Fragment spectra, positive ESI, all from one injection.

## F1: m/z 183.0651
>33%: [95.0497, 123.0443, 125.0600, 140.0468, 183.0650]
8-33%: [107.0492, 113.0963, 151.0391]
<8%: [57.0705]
Tentatively Syringaldehyde, COc1cc(C=O)cc(OC)c1O (C9H10O4, [M+H]+). Estimated probability 0.66.
Structure candidates for C9H10O4 [M+H]+, most likely first: Syringaldehyde, COc1cc(C=O)cc(OC)c1O, p=0.66 | something else, p=0.34
Assigned peaks: 95.0497: C6H7O+ loss of C3H4O3 | 107.0492: C7H7O+ loss of C2H4O3 | 123.0443: C7H7O2+ loss of C2H4O2 | 125.0600: C7H9O2+ loss of C2H2O2 | 140.0468: C7H8O3+• | 151.0391: C8H7O3+ loss of CH4O | 183.0650: C9H11O4+ (precursor)

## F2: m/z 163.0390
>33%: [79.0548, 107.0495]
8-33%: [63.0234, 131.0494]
Likely formula C9H6O3 ([M+H]+, ion C9H7O3+). Estimated probability 0.75.
Structure candidates for C9H6O3 [M+H]+, most likely first: 7-hydroxy-1-benzofuran-4-carbaldehyde, O=Cc1ccc(O)c2occc12, p=0.05 | 5-(4-oxobut-1-ynyl)furan-2-carbaldehyde, O=CCC#Cc1ccc(C=O)o1, p=0.05 | 5-(furan-3-yl)furan-3-carbaldehyde, O=Cc1coc(-c2ccoc2)c1, p=0.04 | something else, p=0.86
Assigned peaks: 63.0234: C5H3+ | 79.0548: C6H7+ loss of C3O3 | 107.0495: C7H7O+ loss of C2O2

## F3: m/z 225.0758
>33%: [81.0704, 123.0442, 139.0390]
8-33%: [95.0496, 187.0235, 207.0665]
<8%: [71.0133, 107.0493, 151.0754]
Tentative composition C11H13O5+. Estimated probability 0.65.
Structure candidates for C11H12O5 [M+H]+, most likely first: CC=Cc1cc2c(c(=O)o1)OC(O)C(C)O2, p=0.08 | CC(=O)C1Oc2cc(O)cc(O)c2CC1O, p=0.04 | something else, p=0.88
Assigned peaks: 71.0133: C3H3O2+ | 81.0704: C6H9+ | 95.0496: C6H7O+ | 107.0493: C7H7O+ | 123.0442: C7H7O2+ | 139.0390: C7H7O3+ loss of C4H6O2 | 151.0754: C9H11O2+ loss of C2H2O3

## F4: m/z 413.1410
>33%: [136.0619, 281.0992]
Likely N6-Threonylcarbamoyladenosine, CC(O)C(NC(=O)Nc1ncnc2c1ncn2C1OC(CO)C(O)C1O)C(=O)O or a close isomer (C15H20N6O8, [M+H]+). Estimated probability 0.72.
Structure candidates for C15H20N6O8 [M+H]+, most likely first: N6-Threonylcarbamoyladenosine, CC(O)C(NC(=O)Nc1ncnc2c1ncn2C1OC(CO)C(O)C1O)C(=O)O, p=0.48 | CC(O)C(NC(=O)Nc1ncnc2c1ncn2C1(CO)OCC(O)C1O)C(=O)O, p=0.03 | something else, p=0.49
Assigned peaks: 136.0619: C5H6N5+ | 281.0992: C10H13N6O4+

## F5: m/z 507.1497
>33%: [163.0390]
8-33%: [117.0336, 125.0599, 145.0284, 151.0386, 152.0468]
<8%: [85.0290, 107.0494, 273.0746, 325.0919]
Tentative composition C24H27O12+. Estimated probability 0.65.
Assigned peaks: 85.0290: C4H5O2+ | 107.0494: C7H7O+ | 117.0336: C8H5O+ | 125.0599: C7H9O2+ | 145.0284: C9H5O2+ | 151.0386: C8H7O3+ | 152.0468: C8H8O3+• | 163.0390: C9H7O3+ | 325.0919: C15H17O8+

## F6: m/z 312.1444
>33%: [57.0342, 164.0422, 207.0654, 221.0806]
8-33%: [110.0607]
Tentative composition C15H22NO6+. Estimated probability 0.63.
Assigned peaks: 57.0342: C3H5O+ | 110.0607: C6H8NO+ | 207.0654: C11H11O4+ | 221.0806: C12H13O4+ loss of C3H9NO2

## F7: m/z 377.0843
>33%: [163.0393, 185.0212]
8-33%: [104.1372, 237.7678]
Tentative composition C16H18NaO9+. Estimated probability 0.68.
Structure candidates for C16H18O9 [M+Na]+, most likely first: Chlorogenic Acid, O=C(C=Cc1ccc(O)c(O)c1)OC1CC(O)(C(=O)O)CC(O)C1O, p=0.26 | Cryptochlorogenic acid, O=C(C=Cc1ccc(O)c(O)c1)OC1C(O)CC(O)(C(=O)O)CC1O, p=0.03 | something else, p=0.71
Assigned peaks: 163.0393: C9H7O3+ | 185.0212: C9H6NaO3+

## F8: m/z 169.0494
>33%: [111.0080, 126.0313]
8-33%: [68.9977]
Tentatively 2,6-Dimethoxyquinone, COC1=CC(=O)C=C(OC)C1=O or a related isomer (C8H8O4, [M+H]+). Estimated probability 0.64.
Structure candidates for C8H8O4 [M+H]+, most likely first: 2,6-Dimethoxyquinone, COC1=CC(=O)C=C(OC)C1=O, p=0.32 | 2-hydroxy-5-methoxy-3-methylcyclohexa-2,5-diene-1,4-dione, COC1=CC(=O)C(O)=C(C)C1=O, p=0.04 | something else, p=0.64
Assigned peaks: 68.9977: C3HO2+ | 111.0080: C5H3O3+ loss of C3H6O | 126.0313: C6H6O3+•

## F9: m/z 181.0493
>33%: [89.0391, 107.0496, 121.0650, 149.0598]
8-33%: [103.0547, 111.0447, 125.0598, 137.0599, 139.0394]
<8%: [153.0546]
Tentative composition C9H9O4+. Estimated probability 0.56.
Assigned peaks: 89.0391: C7H5+ loss of C2H4O4 | 103.0547: C8H7+ loss of CH2O4 | 107.0496: C7H7O+ loss of C2H2O3 | 111.0447: C6H7O2+ loss of C3H2O2 | 125.0598: C7H9O2+ loss of C2O2 | 137.0599: C8H9O2+ loss of CO2 | 139.0394: C7H7O3+ loss of C2H2O | 153.0546: C8H9O3+ loss of CO

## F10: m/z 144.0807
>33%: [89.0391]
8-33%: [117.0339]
Tentative composition C10H10N+. Possibly formed in the source. Estimated probability 0.72.
Assigned peaks: 89.0391: C7H5+ loss of C3H5N

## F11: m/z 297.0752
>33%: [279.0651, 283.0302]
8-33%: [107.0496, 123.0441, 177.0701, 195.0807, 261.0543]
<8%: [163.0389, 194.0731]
Tentative composition C17H13O5+. Estimated probability 0.80.
Assigned peaks: 107.0496: C7H7O+ | 123.0441: C7H7O2+ | 163.0389: C9H7O3+ | 177.0701: C14H9+ | 195.0807: C14H11O+ | 261.0543: C17H9O3+ loss of 2 H2O | 279.0651: C17H11O4+ loss of H2O

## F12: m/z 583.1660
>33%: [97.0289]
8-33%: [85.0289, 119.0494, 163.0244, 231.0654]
Tentative composition C26H31O15+. Estimated probability 0.52.
Assigned peaks: 85.0289: C4H5O2+ | 97.0289: C5H5O2+ | 119.0494: C8H7O+ | 163.0244: C5H7O6+ | 231.0654: C13H11O4+

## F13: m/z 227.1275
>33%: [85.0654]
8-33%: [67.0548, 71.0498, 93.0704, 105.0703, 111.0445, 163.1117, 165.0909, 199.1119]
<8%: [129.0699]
Tentative composition C12H19O4+. Estimated probability 0.68.
Assigned peaks: 67.0548: C5H7+ | 71.0498: C4H7O+ | 85.0654: C5H9O+ | 93.0704: C7H9+ | 105.0703: C8H9+ | 111.0445: C6H7O2+ | 129.0699: C10H9+ loss of C2H10O4 | 163.1117: C11H15O+ loss of CH2O2 + H2O | 165.0909: C10H13O2+ loss of C2H6O2

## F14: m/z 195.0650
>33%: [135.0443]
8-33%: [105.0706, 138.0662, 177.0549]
Likely formula C10H10O4 ([M+H]+, ion C10H11O4+). Estimated probability 0.75.
Structure candidates for C10H10O4 [M+H]+, most likely first: CC(=O)Oc1c(C)cccc1C(=O)O, p=0.25 | Piperonyl acetate, CC(=O)OCc1ccc2c(c1)OCO2, p=0.16 | something else, p=0.59
Assigned peaks: 105.0706: C8H9+ loss of C2H2O4 | 135.0443: C8H7O2+ loss of C2H4O2 | 177.0549: C10H9O3+ loss of H2O

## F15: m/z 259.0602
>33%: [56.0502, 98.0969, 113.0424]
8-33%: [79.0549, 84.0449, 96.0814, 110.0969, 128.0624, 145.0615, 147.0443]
Ion formula C14H11O5+; adduct and structure open. Another ion of the same compound would help confirm this. Some main peaks are unassigned, so the spectrum may be mixed.

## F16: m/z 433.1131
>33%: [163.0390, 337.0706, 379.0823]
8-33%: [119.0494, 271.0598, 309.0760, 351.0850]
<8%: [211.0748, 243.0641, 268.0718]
Tentative composition C21H21O10+. Estimated probability 0.78.
Assigned peaks: 119.0494: C8H7O+ | 163.0390: C9H7O3+ | 211.0748: C14H11O2+ | 271.0598: C15H11O5+ | 309.0760: C18H13O5+ | 337.0706: C19H13O6+ loss of C2H8O4 | 379.0823: C21H15O7+ loss of 3 H2O

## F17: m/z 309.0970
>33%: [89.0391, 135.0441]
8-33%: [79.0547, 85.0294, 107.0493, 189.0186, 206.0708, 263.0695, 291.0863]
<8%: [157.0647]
Tentative composition C15H17O7+. Estimated probability 0.84.
Structure candidates for C15H16O7 [M+H]+, most likely first: Cc1cccc(O)c1C(=O)OC1C(=O)C(CO)=CC(O)C1O, p=0.22 | O=C(O)c1ccc(COC2(C(=O)O)C=CC(O)C(O)C2)cc1, p=0.04 | something else, p=0.74
Assigned peaks: 79.0547: C6H7+ | 85.0294: C4H5O2+ | 89.0391: C7H5+ | 107.0493: C7H7O+ | 135.0441: C8H7O2+ | 157.0647: C11H9O+ | 291.0863: C15H15O6+ loss of H2O

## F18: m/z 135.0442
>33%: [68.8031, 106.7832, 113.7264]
Tentative composition C8H7O2+. Possibly formed in the source. Some main peaks are unassigned, so the spectrum may be mixed.

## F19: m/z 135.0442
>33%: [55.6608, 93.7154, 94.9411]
Ion formula C8H7O2+; adduct and structure open. Possibly formed in the source. Some main peaks are unassigned, so the spectrum may be mixed.

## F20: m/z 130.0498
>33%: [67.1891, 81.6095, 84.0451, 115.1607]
Tentative composition C5H8NO3+. Possibly formed in the source. Some main peaks are unassigned, so the spectrum may be mixed.

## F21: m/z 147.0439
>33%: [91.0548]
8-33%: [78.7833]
Tentative composition C9H7O2+. Possibly formed in the source. Estimated probability 0.76.
Assigned peaks: 91.0548: C7H7+ loss of C2O2

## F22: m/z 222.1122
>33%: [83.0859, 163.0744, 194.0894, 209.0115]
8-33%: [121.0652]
Tentative composition C10H17NNaO3+. Another ion of the same compound would help confirm this.

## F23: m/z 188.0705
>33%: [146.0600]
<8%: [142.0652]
Ion formula C11H10NO2+; adduct and structure open. Another ion of the same compound would help confirm this. Estimated probability 0.96.
Assigned peaks: 142.0652: C10H8N+ loss of CH2O2 | 146.0600: C9H8NO+ loss of C2H2O

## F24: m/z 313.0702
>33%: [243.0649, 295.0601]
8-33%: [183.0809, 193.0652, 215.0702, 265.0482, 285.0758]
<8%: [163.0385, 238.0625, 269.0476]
Tentative composition C17H13O6+. Estimated probability 0.82.
Assigned peaks: 163.0385: C9H7O3+ | 183.0809: C13H11O+ | 193.0652: C14H9O+ | 215.0702: C13H11O3+ loss of C4H2O3 | 243.0649: C14H11O4+ loss of C3H2O2 | 285.0758: C16H13O5+ loss of CO | 295.0601: C17H11O5+ loss of H2O

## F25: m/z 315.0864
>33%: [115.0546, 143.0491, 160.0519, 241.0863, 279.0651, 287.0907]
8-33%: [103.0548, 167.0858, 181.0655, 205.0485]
Tentative composition C17H15O6+. Estimated probability 0.68.
Assigned peaks: 103.0548: C8H7+ | 115.0546: C9H7+ | 143.0491: C10H7O+ | 160.0519: C10H8O2+• | 167.0858: C13H11+ | 181.0655: C13H9O+ | 241.0863: C15H13O3+ loss of C2H2O3 | 279.0651: C17H11O4+ loss of 2 H2O | 287.0907: C16H15O5+ loss of CO

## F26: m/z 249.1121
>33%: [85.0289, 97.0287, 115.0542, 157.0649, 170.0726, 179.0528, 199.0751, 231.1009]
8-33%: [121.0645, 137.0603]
Tentatively COC1=CC(=O)OC(CCc2ccccc2)C1O (C14H16O4, [M+H]+). Estimated probability 0.61.
Structure candidates for C14H16O4 [M+H]+, most likely first: COC1=CC(=O)OC(CCc2ccccc2)C1O, p=0.61 | COC1=CC(=O)OC(CC(O)c2ccccc2)C1, p=0.05 | something else, p=0.34
Assigned peaks: 85.0289: C4H5O2+ | 97.0287: C5H5O2+ | 115.0542: C9H7+ | 121.0645: C8H9O+ | 137.0603: C8H9O2+ | 157.0649: C11H9O+ loss of C3H8O3 | 170.0726: C12H10O+• | 199.0751: C13H11O2+ loss of CH6O2 | 231.1009: C14H15O3+ loss of H2O

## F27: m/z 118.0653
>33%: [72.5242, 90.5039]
Tentative composition C8H8N+. Possibly formed in the source. Some main peaks are unassigned, so the spectrum may be mixed.

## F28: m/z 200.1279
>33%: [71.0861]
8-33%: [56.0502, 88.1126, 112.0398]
Likely formula C10H17NO3 ([M+H]+, ion C10H18NO3+). Estimated probability 0.85.
Structure candidates for C10H17NO3 [M+H]+, most likely first: C6-homoserine lactone, CCCCCC(=O)NC1CCOC1=O, p=0.30 | 2-oxo-N-pentyloxolane-3-carboxamide, CCCCCNC(=O)C1CCOC1=O, p=0.06 | something else, p=0.64
Assigned peaks: 56.0502: C3H6N+ | 71.0861: C5H11+ | 88.1126: C5H14N+ | 112.0398: C5H6NO2+ loss of C5H12O

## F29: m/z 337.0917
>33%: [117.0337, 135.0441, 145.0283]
Likely formula C16H16O8 ([M+H]+, ion C16H17O8+). Estimated probability 0.71.
Structure candidates for C16H16O8 [M+H]+, most likely first: Dattelic acid, O=C(C=Cc1ccc(O)c(O)c1)OC1CC(C(=O)O)=CC(O)C1O, p=0.23 | 3-Caffeoylquinic acid lactone, O=C(C=Cc1ccc(O)c(O)c1)OC1CC2(O)CC(OC2=O)C1O, p=0.04 | something else, p=0.73
Assigned peaks: 117.0337: C8H5O+ | 135.0441: C8H7O2+ | 145.0283: C9H5O2+

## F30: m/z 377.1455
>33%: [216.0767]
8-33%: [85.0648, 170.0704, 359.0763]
Tentative composition C17H21N4O6+. Estimated probability 0.68.
Structure candidates for C17H20N4O6 [M+H]+, most likely first: Riboflavin, Cc1cc2nc3c(=O)[nH]c(=O)nc-3n(CC(O)C(O)C(O)CO)c2cc1C, p=0.26 | something else, p=0.74
Assigned peaks: 85.0648: C5H9O+ | 170.0704: C10H8N3+ | 216.0767: C11H10N3O2+

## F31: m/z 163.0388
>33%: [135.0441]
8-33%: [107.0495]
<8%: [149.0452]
Ion formula C9H7O3+; adduct and structure open. Estimated probability 0.90.
Assigned peaks: 107.0495: C7H7O+ loss of C2O2 | 135.0441: C8H7O2+ loss of CO

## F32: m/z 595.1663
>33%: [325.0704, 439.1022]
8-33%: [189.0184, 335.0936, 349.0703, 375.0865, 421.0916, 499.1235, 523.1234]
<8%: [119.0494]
Tentative composition C27H31O15+. Estimated probability 0.65.
Assigned peaks: 119.0494: C8H7O+ | 325.0704: C18H13O6+ | 499.1235: C25H23O11+ loss of C2H8O4 | 523.1234: C27H23O11+ loss of H8O4

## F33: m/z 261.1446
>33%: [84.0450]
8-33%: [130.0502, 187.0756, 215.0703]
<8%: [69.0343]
Tentative composition C11H21N2O5+. Estimated probability 0.64.
Assigned peaks: 69.0343: C4H5O+ | 84.0450: C4H6NO+ | 130.0502: C5H8NO3+

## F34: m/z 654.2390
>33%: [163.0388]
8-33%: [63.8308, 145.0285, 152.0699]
Tentative composition C30H40NO15+. Estimated probability 0.65.
Structure candidates for C30H36O15 [M+NH4]+, most likely first: CC(=O)CCc1ccc(O)c(OC2OC(COC3OCC(O)(COC(=O)C=Cc4ccc(O)c(O)c4)C3O)C(O)C(O)C2O)c1, p=0.18 | CC(=O)CCc1ccc(OC2OC(COC3OCC(O)(COC(=O)C=Cc4ccc(O)c(O)c4)C3O)C(O)C(O)C2O)c(O)c1, p=0.04 | something else, p=0.78
Assigned peaks: 145.0285: C9H5O2+ | 152.0699: C8H10NO2+ | 163.0388: C9H7O3+
